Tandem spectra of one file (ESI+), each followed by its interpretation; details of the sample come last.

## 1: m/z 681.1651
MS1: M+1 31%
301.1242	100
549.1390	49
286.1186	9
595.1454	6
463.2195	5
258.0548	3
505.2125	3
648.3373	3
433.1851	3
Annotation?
Formula candidates: C24H34N4O17P+ (score 0.16, explains 91%). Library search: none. tR 49.7 min. CE 35.

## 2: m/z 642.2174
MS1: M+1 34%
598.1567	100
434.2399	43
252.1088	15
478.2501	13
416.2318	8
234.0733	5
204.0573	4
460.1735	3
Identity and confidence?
Formula candidates: C29H38N3NaO10P+ (score 0.31, explains 97%). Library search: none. tR 49.2 min. CE 35.

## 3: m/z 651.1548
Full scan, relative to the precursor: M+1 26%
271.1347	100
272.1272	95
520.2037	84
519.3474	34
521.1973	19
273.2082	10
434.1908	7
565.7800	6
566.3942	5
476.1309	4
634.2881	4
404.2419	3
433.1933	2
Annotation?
Ion formula C29H31O17+; adduct and structure open. This scan alone may not settle the call. tR 49.7 min. CE 35.

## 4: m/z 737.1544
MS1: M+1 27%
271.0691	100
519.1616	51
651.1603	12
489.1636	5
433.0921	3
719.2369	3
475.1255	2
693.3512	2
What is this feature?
Formula candidates: C26H34N4O19P+ (score 0.09, explains 90%). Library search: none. tR 49.4 min. CE 35.

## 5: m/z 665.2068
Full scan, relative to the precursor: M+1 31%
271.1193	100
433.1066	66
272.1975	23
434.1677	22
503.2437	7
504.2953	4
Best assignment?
Tentative composition C31H37O16+. This scan alone may not settle the call. tR 49.5 min. CE 35.

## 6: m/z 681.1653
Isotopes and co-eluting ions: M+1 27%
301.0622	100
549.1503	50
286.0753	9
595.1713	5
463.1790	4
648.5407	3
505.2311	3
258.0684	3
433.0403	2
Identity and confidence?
Tentative composition C30H33O18+. This scan alone may not settle the call. tR 49.4 min. CE 35.

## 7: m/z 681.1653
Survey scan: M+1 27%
301.1007	100	C24H13+
549.1706	50
286.0626	9
595.1225	5
648.3438	5
463.1670	5
433.2531	3
505.2910	3
258.1948	2
Which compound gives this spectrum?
Likely formula C30H32O18 ([M+H]+, ion C30H33O18+). This scan alone may not settle the call. tR 49.3 min. CE 35.
Candidates for C30H32O18 [M+H]+, with the chance of each: 0.10 Chrysoeriol 7-O-(6''-malonyl-apiosyl-glucoside), COc1cc(-c2cc(=O)c3c(O)cc(OC4OC(COC(=O)CC(=O)O)C(O)C(O)C4OC4OCC(O)(CO)C4O)cc3o2)ccc1O; 0.90 not listed

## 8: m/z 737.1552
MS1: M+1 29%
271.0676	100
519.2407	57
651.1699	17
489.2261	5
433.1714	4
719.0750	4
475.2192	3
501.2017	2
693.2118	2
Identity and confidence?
Formula candidates: C24H39N2O20P2+ (score 0.13, explains 90%). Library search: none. tR 49.1 min. CE 35.

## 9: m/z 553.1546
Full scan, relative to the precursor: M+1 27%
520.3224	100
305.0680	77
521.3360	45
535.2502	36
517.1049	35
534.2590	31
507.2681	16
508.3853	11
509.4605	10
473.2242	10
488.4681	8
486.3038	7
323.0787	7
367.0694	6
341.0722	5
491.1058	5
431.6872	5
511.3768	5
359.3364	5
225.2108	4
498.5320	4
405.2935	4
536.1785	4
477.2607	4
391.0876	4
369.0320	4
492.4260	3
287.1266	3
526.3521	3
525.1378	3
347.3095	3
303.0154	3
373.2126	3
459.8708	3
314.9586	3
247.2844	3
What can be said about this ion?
Tentative composition C25H29O14+. Some main peaks are unassigned, so the spectrum may be mixed. tR 49.7 min. CE 35.

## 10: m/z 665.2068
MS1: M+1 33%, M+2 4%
271.0753	100	C19H11O2+
433.0623	67	C16H17O14+
272.0494	36
434.1072	35	C17H22O13+•
503.1948	9
504.2672	5
Best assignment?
Tentative composition C31H37O16+. This scan alone may not settle the call. tR 49.4 min. CE 35.

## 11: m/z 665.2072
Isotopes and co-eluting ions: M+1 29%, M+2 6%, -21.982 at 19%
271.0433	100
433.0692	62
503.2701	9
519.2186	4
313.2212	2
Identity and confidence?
Formula candidates: C23H43N2O16P2+ (score 0.16, explains 92%). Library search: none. tR 49.4 min. CE 35.

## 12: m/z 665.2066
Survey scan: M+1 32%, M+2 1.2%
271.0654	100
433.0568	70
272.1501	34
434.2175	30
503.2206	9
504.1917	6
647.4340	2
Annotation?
Tentative composition C31H37O16+. This scan alone may not settle the call. tR 49.5 min. CE 35.

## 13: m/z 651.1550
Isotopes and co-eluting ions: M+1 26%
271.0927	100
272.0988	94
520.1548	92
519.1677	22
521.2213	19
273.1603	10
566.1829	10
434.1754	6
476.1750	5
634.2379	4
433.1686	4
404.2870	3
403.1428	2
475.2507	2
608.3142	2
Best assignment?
Ion formula C29H31O17+; adduct and structure open. This scan alone may not settle the call. Some main peaks are unassigned, so the spectrum may be mixed. tR 49.7 min. CE 35.

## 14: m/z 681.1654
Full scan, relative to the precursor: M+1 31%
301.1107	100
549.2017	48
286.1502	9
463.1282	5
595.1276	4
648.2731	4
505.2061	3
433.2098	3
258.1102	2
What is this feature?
Tentative composition C30H33O18+. This scan alone may not settle the call. tR 49.4 min. CE 35.

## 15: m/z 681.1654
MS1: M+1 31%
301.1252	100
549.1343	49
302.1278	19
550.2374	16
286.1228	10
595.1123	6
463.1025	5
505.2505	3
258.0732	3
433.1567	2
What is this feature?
Tentative composition C30H33O18+. This scan alone may not settle the call. tR 49.4 min. CE 35.

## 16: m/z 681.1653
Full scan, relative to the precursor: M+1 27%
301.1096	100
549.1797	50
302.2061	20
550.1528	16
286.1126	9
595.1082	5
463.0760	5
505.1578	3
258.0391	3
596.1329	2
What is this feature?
Tentative composition C30H33O18+. This scan alone may not settle the call. tR 49.4 min. CE 35.

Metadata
Listed for the study as a whole: Petroselinum crispum, blank sample
Instrument: LTQ-FT (Thermo Fisher Scientific)
Sample: organism: Petroselinum crispum; tissue: shoot; cultivar: Paramount; treatment: cultivation shelf grown
Title: LC-MS analysis of parsley
Repository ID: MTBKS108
